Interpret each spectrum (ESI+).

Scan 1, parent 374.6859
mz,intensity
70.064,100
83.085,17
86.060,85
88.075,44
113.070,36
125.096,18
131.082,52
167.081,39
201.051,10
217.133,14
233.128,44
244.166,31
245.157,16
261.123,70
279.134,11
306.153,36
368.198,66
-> Fragments with one fitting formula: 88.075 C4H10NO+, 86.060 C4H8NO+, 83.085 C6H11+, 70.064 C4H8N+. Commonly read as 70.064 (proline immonium), though other structures fit. No confident formula. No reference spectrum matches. Retention 72 s.

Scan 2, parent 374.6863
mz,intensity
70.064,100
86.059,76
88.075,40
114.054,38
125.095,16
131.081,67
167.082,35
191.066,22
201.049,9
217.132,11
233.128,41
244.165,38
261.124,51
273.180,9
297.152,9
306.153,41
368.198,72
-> Fragments with one fitting formula: 88.075 C4H10NO+, 86.059 C4H8NO+, 70.064 C4H8N+. Commonly read as 70.064 (proline immonium), though other structures fit. No confident formula. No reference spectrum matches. Retention 71 s.

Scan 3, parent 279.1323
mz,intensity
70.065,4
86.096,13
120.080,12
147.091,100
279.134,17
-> [M+H]+ of C14H18N2O4, probably alpha-ribazole, Cc1cc2ncn(C3OC(CO)C(O)C3O)c2cc1C. Class: Nucleoside and nucleotide analogues. Estimated probability 0.81. Retention 74 s.
Annotated peaks: 279.134: C14H19N2O4+ (precursor) | 147.091: C9H11N2+ | 120.080: C8H10N+ | 86.096: C5H12N+
Ranked candidates for C14H18N2O4 [M+H]+: alpha-ribazole, Cc1cc2ncn(C3OC(CO)C(O)C3O)c2cc1C 81% | not listed 19%

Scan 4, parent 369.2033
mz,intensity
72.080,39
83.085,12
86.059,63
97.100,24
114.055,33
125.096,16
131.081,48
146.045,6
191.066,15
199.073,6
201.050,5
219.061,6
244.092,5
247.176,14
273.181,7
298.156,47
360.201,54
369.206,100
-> Fragments with one fitting formula: 97.100 C7H13+, 86.059 C4H8NO+, 83.085 C6H11+, 72.080 C4H10N+. No confident formula. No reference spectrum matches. Retention 63 s.

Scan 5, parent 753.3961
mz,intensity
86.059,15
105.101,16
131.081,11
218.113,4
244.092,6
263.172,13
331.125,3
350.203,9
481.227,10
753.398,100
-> Fragments with one fitting formula: 105.101 C4H13N2O+, 86.059 C4H8NO+. No confident formula. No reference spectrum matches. Retention 84 s.

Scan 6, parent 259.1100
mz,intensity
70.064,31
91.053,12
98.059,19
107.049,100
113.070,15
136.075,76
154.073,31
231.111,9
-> Formula candidates: C11H19N2O3S+ (93% of fragment height). Top candidate: [M+H]+ of C11H18N2O3S. Under C11H19N2O3S+: assigned ions: 136.075 C8H10NO+, 113.070 C5H9N2O+, 107.049 C7H7O+, 98.059 C5H8NO+, 91.053 C7H7+, 70.064 C4H8N+. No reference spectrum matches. Retention 88 s.

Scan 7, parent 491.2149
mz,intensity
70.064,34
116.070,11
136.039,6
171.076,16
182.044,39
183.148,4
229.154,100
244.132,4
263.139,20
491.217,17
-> Ion formula C20H35N4O8S+; adduct and structure open. Class: Polypeptides. This scan alone may not settle the call. Estimated probability 0.96. Retention 87 s.
Annotated peaks: 491.217: C20H35N4O8S+ (precursor) | 244.132: C15H18NO2+ | 229.154: C11H21N2O3+ | 183.148: C10H19N2O+ | 182.044: C8H8NO4+ | 171.076: C7H11N2O3+ | 136.039: C7H6NO2+ | 116.070: C5H10NO2+ | 70.064: C4H8N+

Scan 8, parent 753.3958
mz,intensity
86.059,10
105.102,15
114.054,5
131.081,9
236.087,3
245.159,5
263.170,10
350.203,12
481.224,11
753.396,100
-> Fragments with one fitting formula: 105.102 C4H13N2O+, 86.059 C4H8NO+. No confident formula. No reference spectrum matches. Retention 68 s.

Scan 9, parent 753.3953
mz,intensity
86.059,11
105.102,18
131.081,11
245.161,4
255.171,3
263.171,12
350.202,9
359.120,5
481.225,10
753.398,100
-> Fragments with one fitting formula: 105.102 C4H13N2O+, 86.059 C4H8NO+. No confident formula. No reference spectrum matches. Retention 82 s.

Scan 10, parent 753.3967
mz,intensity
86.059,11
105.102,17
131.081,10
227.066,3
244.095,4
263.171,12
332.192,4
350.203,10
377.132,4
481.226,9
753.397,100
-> Fragments with one fitting formula: 105.102 C4H13N2O+, 86.059 C4H8NO+. No confident formula. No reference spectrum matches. Retention 85 s.

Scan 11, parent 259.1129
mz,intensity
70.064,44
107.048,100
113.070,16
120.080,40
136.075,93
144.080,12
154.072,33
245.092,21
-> Fragments with one fitting formula: 70.064 C4H8N+. Commonly read as 70.064 (proline immonium), though other structures fit. Formula candidates: C11H19N2O3S+ (91% of fragment height). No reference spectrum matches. Retention 69 s.

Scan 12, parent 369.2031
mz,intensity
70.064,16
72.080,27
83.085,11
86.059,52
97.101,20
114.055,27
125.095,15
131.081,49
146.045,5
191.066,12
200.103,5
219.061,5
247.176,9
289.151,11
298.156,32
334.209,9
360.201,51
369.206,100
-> Fragments with one fitting formula: 97.101 C7H13+, 86.059 C4H8NO+, 83.085 C6H11+, 72.080 C4H10N+, 70.064 C4H8N+. Commonly read as 70.064 (proline immonium), though other structures fit. No confident formula. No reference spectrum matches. Retention 79 s.

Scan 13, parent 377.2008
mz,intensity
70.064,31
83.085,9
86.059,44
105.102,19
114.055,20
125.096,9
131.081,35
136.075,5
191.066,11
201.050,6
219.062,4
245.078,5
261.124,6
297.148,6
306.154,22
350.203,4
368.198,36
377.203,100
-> Fragments with one fitting formula: 105.102 C4H13N2O+, 86.059 C4H8NO+, 83.085 C6H11+, 70.064 C4H8N+. Commonly read as 70.064 (proline immonium), though other structures fit. No confident formula. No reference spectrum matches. Retention 80 s.

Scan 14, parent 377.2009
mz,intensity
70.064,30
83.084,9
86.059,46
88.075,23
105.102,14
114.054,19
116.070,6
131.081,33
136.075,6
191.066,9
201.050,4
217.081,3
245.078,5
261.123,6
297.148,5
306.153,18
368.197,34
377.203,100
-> Fragments with one fitting formula: 116.070 C5H10NO2+, 105.102 C4H13N2O+, 88.075 C4H10NO+, 86.059 C4H8NO+, 83.084 C6H11+, 70.064 C4H8N+. Commonly read as 70.064 (proline immonium), though other structures fit. No confident formula. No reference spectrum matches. Retention 62 s.

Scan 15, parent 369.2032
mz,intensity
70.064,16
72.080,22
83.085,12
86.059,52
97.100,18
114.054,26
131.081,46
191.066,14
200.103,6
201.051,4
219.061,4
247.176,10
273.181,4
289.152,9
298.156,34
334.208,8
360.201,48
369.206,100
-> Fragments with one fitting formula: 97.100 C7H13+, 86.059 C4H8NO+, 83.085 C6H11+, 72.080 C4H10N+, 70.064 C4H8N+. Commonly read as 70.064 (proline immonium), though other structures fit. No confident formula. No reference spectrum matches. Retention 80 s.

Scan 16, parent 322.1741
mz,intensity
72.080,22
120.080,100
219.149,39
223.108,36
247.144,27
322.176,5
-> Likely Val-Phe-Gly, CC(C)C(N)C(=O)NC(Cc1ccccc1)C(=O)NCC(=O)O or a close isomer (C16H23N3O4, [M+H]+). Class: Polypeptides. Estimated probability 0.78. Retention 80 s.
Annotated peaks: 322.176: C16H24N3O4+ (precursor) | 247.144: C14H19N2O2+ | 223.108: C11H15N2O3+ | 219.149: C13H19N2O+ | 120.080: C8H10N+ | 72.080: C4H10N+
Ranked candidates for C16H23N3O4 [M+H]+: Val-Phe-Gly, CC(C)C(N)C(=O)NC(Cc1ccccc1)C(=O)NCC(=O)O 78% | not listed 22%

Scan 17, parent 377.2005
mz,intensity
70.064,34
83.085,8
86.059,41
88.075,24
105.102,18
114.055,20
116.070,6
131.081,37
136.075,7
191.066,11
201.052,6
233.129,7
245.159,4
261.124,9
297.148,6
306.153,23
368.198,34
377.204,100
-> Fragments with one fitting formula: 116.070 C5H10NO2+, 105.102 C4H13N2O+, 88.075 C4H10NO+, 86.059 C4H8NO+, 83.085 C6H11+, 70.064 C4H8N+. Commonly read as 70.064 (proline immonium), though other structures fit. No confident formula. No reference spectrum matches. Retention 79 s.

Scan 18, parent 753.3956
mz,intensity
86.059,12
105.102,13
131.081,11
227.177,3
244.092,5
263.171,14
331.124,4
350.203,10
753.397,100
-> Fragments with one fitting formula: 105.102 C4H13N2O+, 86.059 C4H8NO+. No confident formula. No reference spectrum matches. Retention 69 s.

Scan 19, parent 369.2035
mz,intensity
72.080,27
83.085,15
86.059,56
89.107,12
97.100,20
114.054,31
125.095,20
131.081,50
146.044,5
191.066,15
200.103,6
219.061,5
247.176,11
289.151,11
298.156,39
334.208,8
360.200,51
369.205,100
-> Fragments with one fitting formula: 97.100 C7H13+, 89.107 C4H13N2+, 86.059 C4H8NO+, 83.085 C6H11+, 72.080 C4H10N+. No confident formula. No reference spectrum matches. Retention 65 s.

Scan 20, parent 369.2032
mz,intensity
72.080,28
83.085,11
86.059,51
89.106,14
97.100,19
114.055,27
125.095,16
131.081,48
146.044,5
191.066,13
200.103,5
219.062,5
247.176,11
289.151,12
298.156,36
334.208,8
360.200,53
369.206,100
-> Fragments with one fitting formula: 97.100 C7H13+, 89.106 C4H13N2+, 86.059 C4H8NO+, 83.085 C6H11+, 72.080 C4H10N+. No confident formula. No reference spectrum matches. Retention 93 s.

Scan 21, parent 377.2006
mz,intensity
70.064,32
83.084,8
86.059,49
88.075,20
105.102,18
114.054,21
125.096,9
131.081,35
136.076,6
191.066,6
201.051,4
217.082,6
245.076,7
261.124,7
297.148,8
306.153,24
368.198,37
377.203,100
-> Fragments with one fitting formula: 105.102 C4H13N2O+, 88.075 C4H10NO+, 86.059 C4H8NO+, 83.084 C6H11+, 70.064 C4H8N+. Commonly read as 70.064 (proline immonium), though other structures fit. No confident formula. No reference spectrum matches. Retention 63 s.

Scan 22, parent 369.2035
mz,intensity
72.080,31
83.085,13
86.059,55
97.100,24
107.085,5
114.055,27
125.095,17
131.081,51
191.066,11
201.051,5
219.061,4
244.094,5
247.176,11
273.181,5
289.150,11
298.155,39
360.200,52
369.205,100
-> Fragments with one fitting formula: 97.100 C7H13+, 86.059 C4H8NO+, 83.085 C6H11+, 72.080 C4H10N+. No confident formula. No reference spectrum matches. Retention 62 s.

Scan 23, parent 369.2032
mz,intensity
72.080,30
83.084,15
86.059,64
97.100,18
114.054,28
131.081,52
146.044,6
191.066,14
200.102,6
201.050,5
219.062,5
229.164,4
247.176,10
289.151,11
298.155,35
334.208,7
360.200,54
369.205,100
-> Fragments with one fitting formula: 97.100 C7H13+, 86.059 C4H8NO+, 83.084 C6H11+, 72.080 C4H10N+. No confident formula. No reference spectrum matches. Retention 77 s.

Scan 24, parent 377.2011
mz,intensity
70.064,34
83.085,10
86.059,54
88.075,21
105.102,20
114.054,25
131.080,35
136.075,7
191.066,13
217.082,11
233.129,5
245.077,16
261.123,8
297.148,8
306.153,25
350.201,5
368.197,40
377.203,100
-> Fragments with one fitting formula: 105.102 C4H13N2O+, 88.075 C4H10NO+, 86.059 C4H8NO+, 83.085 C6H11+, 70.064 C4H8N+. Commonly read as 70.064 (proline immonium), though other structures fit. No confident formula. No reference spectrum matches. Retention 65 s.

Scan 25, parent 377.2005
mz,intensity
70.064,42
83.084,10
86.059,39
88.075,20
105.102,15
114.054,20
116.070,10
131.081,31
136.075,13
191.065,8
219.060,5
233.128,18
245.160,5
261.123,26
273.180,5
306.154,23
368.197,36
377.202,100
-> Precursor loses C5H8O4 to 245.160. Fragments with one fitting formula: 116.070 C5H10NO2+, 105.102 C4H13N2O+, 88.075 C4H10NO+, 86.059 C4H8NO+, 83.084 C6H11+, 70.064 C4H8N+. Commonly read as 70.064 (proline immonium), though other structures fit. No confident formula. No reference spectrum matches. Retention 77 s.

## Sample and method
Source: Burkholderia dolosa
Instrument: impact II
Strain: AU0645
Treatment: untreated control
Medium: LB
Time: 24 h
Extract: solid-phase extraction
Study: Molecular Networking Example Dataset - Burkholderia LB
